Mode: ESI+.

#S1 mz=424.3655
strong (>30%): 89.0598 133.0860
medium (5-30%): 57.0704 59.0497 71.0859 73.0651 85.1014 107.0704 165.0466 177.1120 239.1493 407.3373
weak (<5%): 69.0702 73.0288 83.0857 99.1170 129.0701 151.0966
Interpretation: Tentatively Laureth-5, CCCCCCCCCCCCOCCOCCOCCOCCOCCO or a related isomer (C22H46O6, [M+NH4]+). (p = 0.69). Eluted at 5.2 min.
Possible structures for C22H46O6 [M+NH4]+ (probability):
Laureth-5, CCCCCCCCCCCCOCCOCCOCCOCCOCCO (0.69)
CCCCCC(C)CCCCCOCCOCCOCCOCCOCCO (0.07)
CCCCCCCCC(C)CCOCCOCCOCCOCCOCCO (0.06)
CCCCCCC(C)CCCCOCCOCCOCCOCCOCCO (0.03)
none of these (0.15)
Fragment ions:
407.3373 C22H47O6+ loss of NH3
239.1493 C10H23O6+
107.0704 C4H11O3+
85.1014 C6H13+
73.0651 C4H9O+
71.0859 C5H11+
69.0702 C5H9+
59.0497 C3H7O+
57.0704 C4H9+

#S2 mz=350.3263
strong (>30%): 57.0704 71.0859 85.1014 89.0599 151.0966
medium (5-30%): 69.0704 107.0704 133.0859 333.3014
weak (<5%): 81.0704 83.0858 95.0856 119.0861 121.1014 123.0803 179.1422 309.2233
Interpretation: Tentatively 2-[2-(2-tridecoxyethoxy)ethoxy]ethanol, CCCCCCCCCCCCCOCCOCCOCCO or a related isomer (C19H40O4, [M+NH4]+). (p = 0.58). Eluted at 5.3 min.
Possible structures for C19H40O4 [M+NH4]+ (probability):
2-[2-(2-tridecoxyethoxy)ethoxy]ethanol, CCCCCCCCCCCCCOCCOCCOCCO (0.58)
2-[2-[2-(11-methyldodecoxy)ethoxy]ethoxy]ethanol, CC(C)CCCCCCCCCCOCCOCCOCCO (0.07)
none of these (0.35)
Fragment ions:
333.3014 C19H41O4+ loss of NH3
151.0966 C6H15O4+
121.1014 C9H13+
107.0704 C4H11O3+
95.0856 C7H11+
85.1014 C6H13+
83.0858 C6H11+
71.0859 C5H11+
69.0704 C5H9+
57.0704 C4H9+

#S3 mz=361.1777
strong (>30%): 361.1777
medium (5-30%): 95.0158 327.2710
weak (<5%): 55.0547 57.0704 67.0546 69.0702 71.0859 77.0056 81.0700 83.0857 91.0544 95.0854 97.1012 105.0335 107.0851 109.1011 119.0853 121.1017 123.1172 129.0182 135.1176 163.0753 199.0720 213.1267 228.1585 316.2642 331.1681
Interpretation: Tentative composition C22H26NaO3+. Another ion of the same compound would help confirm this. (p = 0.79). Eluted at 5.3 min.
Fragment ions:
361.1777 C22H26NaO3+ (precursor)
331.1681 C21H24NaO2+ loss of CH2O
213.1267 C15H17O+
199.0720 C11H12NaO2+
163.0753 C10H11O2+
135.1176 C10H15+
123.1172 C9H15+
121.1017 C9H13+
119.0853 C9H11+
109.1011 C8H13+
107.0851 C8H11+
105.0335 C7H5O+
97.1012 C7H13+
95.0854 C7H11+
91.0544 C7H7+
83.0857 C6H11+
81.0700 C6H9+
71.0859 C5H11+
69.0702 C5H9+
67.0546 C5H7+
57.0704 C4H9+
55.0547 C4H7+

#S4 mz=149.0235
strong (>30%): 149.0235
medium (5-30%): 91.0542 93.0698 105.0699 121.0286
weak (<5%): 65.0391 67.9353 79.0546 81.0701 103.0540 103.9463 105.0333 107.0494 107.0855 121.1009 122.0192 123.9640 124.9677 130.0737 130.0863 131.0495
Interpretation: Ion formula C8H5O3+; adduct and structure open. May be an in-source fragment. Eluted at 5.2 min.

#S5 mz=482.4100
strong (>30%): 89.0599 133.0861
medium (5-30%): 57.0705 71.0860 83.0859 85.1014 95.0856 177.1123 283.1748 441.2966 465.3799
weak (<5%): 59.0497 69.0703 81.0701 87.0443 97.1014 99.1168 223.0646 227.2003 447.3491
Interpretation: Fragments with one fitting formula: 95.0856 C7H11+, 89.0599 C4H9O2+, 85.1014 C6H13+, 83.0859 C6H11+, 71.0860 C5H11+, 57.0705 C4H9+. Eluted at 5.4 min.

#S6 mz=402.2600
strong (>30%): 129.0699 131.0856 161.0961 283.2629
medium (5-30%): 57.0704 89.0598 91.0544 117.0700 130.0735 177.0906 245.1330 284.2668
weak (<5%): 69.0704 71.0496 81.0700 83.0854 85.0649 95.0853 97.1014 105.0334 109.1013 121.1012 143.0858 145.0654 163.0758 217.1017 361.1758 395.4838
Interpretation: Fragments with one fitting formula: 131.0856 C10H11+, 129.0699 C10H9+, 117.0700 C9H9+, 91.0544 C7H7+, 89.0598 C4H9O2+, 57.0704 C4H9+. Candidate ion formulas, none certain: C19H36N3O6+ 0.20. Eluted at 5.2 min.

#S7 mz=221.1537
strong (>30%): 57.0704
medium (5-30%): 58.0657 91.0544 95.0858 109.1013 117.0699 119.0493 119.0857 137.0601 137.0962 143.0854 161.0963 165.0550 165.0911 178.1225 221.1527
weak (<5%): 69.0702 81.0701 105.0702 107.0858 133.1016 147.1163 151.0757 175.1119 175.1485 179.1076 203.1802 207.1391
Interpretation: Tentatively 2,6-Di-tert-butyl-1,4-benzoquinone, CC(C)(C)C1=CC(=O)C=C(C(C)(C)C)C1=O (C14H20O2, [M+H]+). (p = 0.59). Eluted at 5.2 min.
Possible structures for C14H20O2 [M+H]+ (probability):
2,6-Di-tert-butyl-1,4-benzoquinone, CC(C)(C)C1=CC(=O)C=C(C(C)(C)C)C1=O (0.59)
CC(C)(C)C1=CC(=O)C(C(C)(C)C)=CC1=O (0.13)
3,5-Di-tert-butyl-o-benzoquinone, CC(C)(C)C1=CC(=O)C(=O)C(C(C)(C)C)=C1 (0.05)
none of these (0.23)
Fragment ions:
221.1527 C14H21O2+ (precursor)
165.0911 C10H13O2+ loss of C4H8
161.0963 C11H13O+ loss of C3H8O
143.0854 C11H11+ loss of C3H10O2
137.0962 C9H13O+ loss of C5H8O
137.0601 C8H9O2+ loss of C6H12
119.0857 C9H11+
119.0493 C8H7O+
117.0699 C9H9+
109.1013 C8H13+
95.0858 C7H11+
91.0544 C7H7+
57.0704 C4H9+

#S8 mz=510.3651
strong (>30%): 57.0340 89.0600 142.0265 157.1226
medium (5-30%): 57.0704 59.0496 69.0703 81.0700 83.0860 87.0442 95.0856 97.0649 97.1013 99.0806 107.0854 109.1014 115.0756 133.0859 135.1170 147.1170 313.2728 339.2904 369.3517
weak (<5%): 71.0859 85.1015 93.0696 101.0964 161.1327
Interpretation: Fragments with one fitting formula: 147.1170 C11H15+, 135.1170 C10H15+, 109.1014 C8H13+, 107.0854 C8H11+, 97.1013 C7H13+, 95.0856 C7H11+, 89.0600 C4H9O2+, 87.0442 C4H7O2+, 83.0860 C6H11+, 81.0700 C6H9+, 69.0703 C5H9+, 59.0496 C3H7O+, 57.0704 C4H9+, 57.0340 C3H5O+. Eluted at 5.3 min.

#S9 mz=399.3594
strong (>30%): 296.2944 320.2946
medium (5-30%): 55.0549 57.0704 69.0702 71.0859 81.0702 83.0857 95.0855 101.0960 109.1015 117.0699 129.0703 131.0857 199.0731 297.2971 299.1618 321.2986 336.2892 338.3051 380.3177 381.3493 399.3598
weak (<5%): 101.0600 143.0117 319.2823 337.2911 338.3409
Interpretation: Likely pendecamaine, CCCCCCCCCCCCCCCC(=O)NCCC[N+](C)(C)CC(=O)[O-] or a close isomer (C23H46N2O3, [M+H]+). (p = 0.74). Eluted at 5.2 min.
Possible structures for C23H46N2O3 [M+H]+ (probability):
pendecamaine, CCCCCCCCCCCCCCCC(=O)NCCC[N+](C)(C)CC(=O)[O-] (0.74)
none of these (0.26)
Fragment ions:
399.3598 C23H47N2O3+ (precursor)
381.3493 C23H45N2O2+ loss of H2O
338.3051 C21H40NO2+ loss of C2H7NO
336.2892 C21H38NO2+ loss of C2H9NO
320.2946 C21H38NO+ loss of C2H9NO2
296.2944 C19H38NO+
131.0857 C10H11+
129.0703 C10H9+
117.0699 C9H9+
109.1015 C8H13+
101.0960 C6H13O+
101.0600 C5H9O2+
95.0855 C7H11+
83.0857 C6H11+
81.0702 C6H9+
71.0859 C5H11+
69.0702 C5H9+
57.0704 C4H9+
55.0549 C4H7+

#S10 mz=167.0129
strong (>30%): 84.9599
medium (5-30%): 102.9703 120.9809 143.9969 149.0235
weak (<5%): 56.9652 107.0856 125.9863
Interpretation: Likely calcium adduct ion: CaC5H7N2O2+. (p = 0.89). Eluted at 5.2 min.

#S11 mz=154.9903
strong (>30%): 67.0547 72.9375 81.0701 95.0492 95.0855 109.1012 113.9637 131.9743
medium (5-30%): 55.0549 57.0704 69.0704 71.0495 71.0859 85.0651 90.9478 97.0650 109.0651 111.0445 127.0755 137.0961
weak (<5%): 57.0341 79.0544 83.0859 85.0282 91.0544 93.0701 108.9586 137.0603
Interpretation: Likely iron adduct ion: FeC4H7N2O+. A better scan would help confirm this. (p = 0.93). Eluted at 5.3 min.

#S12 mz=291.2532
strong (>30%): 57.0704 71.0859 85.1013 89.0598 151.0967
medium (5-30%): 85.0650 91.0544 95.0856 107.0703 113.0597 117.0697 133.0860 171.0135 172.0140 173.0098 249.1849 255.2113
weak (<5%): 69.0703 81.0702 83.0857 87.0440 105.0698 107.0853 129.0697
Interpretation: Tentatively 2-[2-(2-decoxyethoxy)ethoxy]ethanol, CCCCCCCCCCOCCOCCOCCO or a related isomer (C16H34O4, [M+H]+). Likely class: Organooxygen compounds. (p = 0.52). Eluted at 5.2 min.
Possible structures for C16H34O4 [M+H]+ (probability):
2-[2-(2-decoxyethoxy)ethoxy]ethanol, CCCCCCCCCCOCCOCCOCCO (0.52)
2-[2-(2-decan-2-yloxyethoxy)ethoxy]ethanol, CCCCCCCCC(C)OCCOCCOCCO (0.04)
none of these (0.44)
Fragment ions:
151.0967 C6H15O4+
113.0597 C6H9O2+
107.0703 C4H11O3+
95.0856 C7H11+
91.0544 C7H7+
85.1013 C6H13+
85.0650 C5H9O+
71.0859 C5H11+
57.0704 C4H9+

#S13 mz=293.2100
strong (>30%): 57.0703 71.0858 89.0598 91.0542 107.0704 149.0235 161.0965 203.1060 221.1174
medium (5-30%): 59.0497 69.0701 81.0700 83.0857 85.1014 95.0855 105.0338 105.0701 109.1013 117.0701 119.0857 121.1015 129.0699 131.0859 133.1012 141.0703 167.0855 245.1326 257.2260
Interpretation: Fragments with one fitting formula: 133.1012 C10H13+, 131.0859 C10H11+, 121.1015 C9H13+, 119.0857 C9H11+, 117.0701 C9H9+, 109.1013 C8H13+, 107.0704 C4H11O3+, 105.0701 C8H9+, 95.0855 C7H11+, 91.0542 C7H7+, 89.0598 C4H9O2+, 85.1014 C6H13+, 83.0857 C6H11+, 81.0700 C6H9+, 71.0858 C5H11+, 69.0701 C5H9+, 59.0497 C3H7O+, 57.0703 C4H9+. Candidate ion formulas, none certain: C18H29O3+ 0.34. Eluted at 5.3 min.

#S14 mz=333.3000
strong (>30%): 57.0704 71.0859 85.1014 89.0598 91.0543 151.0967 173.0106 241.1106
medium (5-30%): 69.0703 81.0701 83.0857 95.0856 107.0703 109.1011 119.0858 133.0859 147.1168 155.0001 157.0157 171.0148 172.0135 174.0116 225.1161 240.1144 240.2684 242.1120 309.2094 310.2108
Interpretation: Tentatively 2-[2-(2-tridecoxyethoxy)ethoxy]ethanol, CCCCCCCCCCCCCOCCOCCOCCO or a related isomer (C19H40O4, [M+H]+). (p = 0.50). Eluted at 5.3 min.
Possible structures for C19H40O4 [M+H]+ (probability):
2-[2-(2-tridecoxyethoxy)ethoxy]ethanol, CCCCCCCCCCCCCOCCOCCOCCO (0.37)
none of these (0.63)
Fragment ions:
151.0967 C6H15O4+
147.1168 C11H15+
119.0858 C9H11+
109.1011 C8H13+
107.0703 C4H11O3+
95.0856 C7H11+
91.0543 C7H7+
85.1014 C6H13+
83.0857 C6H11+
81.0701 C6H9+
71.0859 C5H11+
69.0703 C5H9+
57.0704 C4H9+

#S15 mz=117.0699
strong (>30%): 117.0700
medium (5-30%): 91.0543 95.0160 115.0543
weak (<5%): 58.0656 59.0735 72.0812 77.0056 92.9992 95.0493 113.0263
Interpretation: Ion formula C9H9+; adduct and structure open. Eluted at 5.2 min.

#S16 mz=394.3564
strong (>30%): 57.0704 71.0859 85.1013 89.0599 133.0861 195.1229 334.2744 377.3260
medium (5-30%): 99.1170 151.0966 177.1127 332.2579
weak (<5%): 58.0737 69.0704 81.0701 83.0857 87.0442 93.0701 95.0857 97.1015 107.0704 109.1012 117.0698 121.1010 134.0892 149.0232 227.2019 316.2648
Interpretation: C21H48NO5+; most likely C21H44O5 as [M+NH4]+. No structure assigned. Likely class: Organooxygen compounds. (p = 0.84). Eluted at 5.3 min.
Possible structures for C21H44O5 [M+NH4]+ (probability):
2-[2-[2-(2-tridecoxyethoxy)ethoxy]ethoxy]ethanol, CCCCCCCCCCCCCOCCOCCOCCOCCO (0.30)
none of these (0.70)
Fragment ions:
377.3260 C21H45O5+ loss of NH3
195.1229 C8H19O5+
151.0966 C6H15O4+
117.0698 C9H9+
107.0704 C4H11O3+
99.1170 C7H15+
95.0857 C7H11+
85.1013 C6H13+
83.0857 C6H11+
71.0859 C5H11+
69.0704 C5H9+
57.0704 C4H9+

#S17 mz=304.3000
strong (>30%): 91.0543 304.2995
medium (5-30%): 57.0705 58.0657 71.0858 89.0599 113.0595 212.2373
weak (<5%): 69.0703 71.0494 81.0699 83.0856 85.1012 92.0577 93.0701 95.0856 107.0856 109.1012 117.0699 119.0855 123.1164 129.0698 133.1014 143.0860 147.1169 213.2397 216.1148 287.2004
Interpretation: Likely Benzododecinium, CCCCCCCCCCCC[N+](C)(C)Cc1ccccc1 or a close isomer (C21H38N, [M]+). (p = 0.89). Eluted at 5.3 min.
Possible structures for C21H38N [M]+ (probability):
Benzododecinium, CCCCCCCCCCCC[N+](C)(C)Cc1ccccc1 (0.89)
none of these (0.11)
Fragment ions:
304.2995 C21H38N+ (precursor)
212.2373 C14H30N+ loss of C7H8
117.0699 C9H9+
95.0856 C7H11+
91.0543 C7H7+
85.1012 C6H13+
71.0858 C5H11+
58.0657 C3H8N+
57.0705 C4H9+

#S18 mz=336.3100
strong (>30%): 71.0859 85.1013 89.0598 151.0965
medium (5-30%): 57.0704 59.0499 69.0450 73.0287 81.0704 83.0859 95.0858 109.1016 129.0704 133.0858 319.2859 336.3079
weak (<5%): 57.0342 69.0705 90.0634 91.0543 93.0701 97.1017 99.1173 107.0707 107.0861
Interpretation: Likely Triethylene Glycol Monododecyl Ether, CCCCCCCCCCCCOCCOCCOCCO or a close isomer (C18H38O4, [M+NH4]+). Likely class: Organooxygen compounds. (p = 0.77). Eluted at 5.3 min.
Possible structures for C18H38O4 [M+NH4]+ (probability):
Triethylene Glycol Monododecyl Ether, CCCCCCCCCCCCOCCOCCOCCO (0.77)
2-[2-[2-(10-methylundecoxy)ethoxy]ethoxy]ethanol, CC(C)CCCCCCCCCOCCOCCOCCO (0.03)
none of these (0.20)
Fragment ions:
336.3079 C18H42NO4+ (precursor)
319.2859 C18H39O4+ loss of NH3
151.0965 C6H15O4+
109.1016 C8H13+
95.0858 C7H11+
93.0701 C7H9+
91.0543 C7H7+
85.1013 C6H13+
83.0859 C6H11+
81.0704 C6H9+
73.0287 C3H5O2+
71.0859 C5H11+
69.0705 C5H9+
59.0499 C3H7O+
57.0704 C4H9+

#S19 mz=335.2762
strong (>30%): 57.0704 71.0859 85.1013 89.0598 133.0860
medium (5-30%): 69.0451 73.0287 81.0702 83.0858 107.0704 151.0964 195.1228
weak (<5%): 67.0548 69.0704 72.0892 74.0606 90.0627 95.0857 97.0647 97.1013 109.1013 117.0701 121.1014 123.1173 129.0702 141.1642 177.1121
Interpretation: Fragments with one fitting formula: 107.0704 C4H11O3+, 89.0598 C4H9O2+, 85.1013 C6H13+, 83.0858 C6H11+, 81.0702 C6H9+, 73.0287 C3H5O2+, 71.0859 C5H11+, 69.0451 C3H5N2+, 57.0704 C4H9+. Eluted at 5.2 min.

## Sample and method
Sample origin: Homo sapiens
MS platform: Q Exactive
Method: C18 positive ESI, Q Exactive
Material: standard mix of compounds
Run type: standard
Project: Amerindians UrbanizationGradient
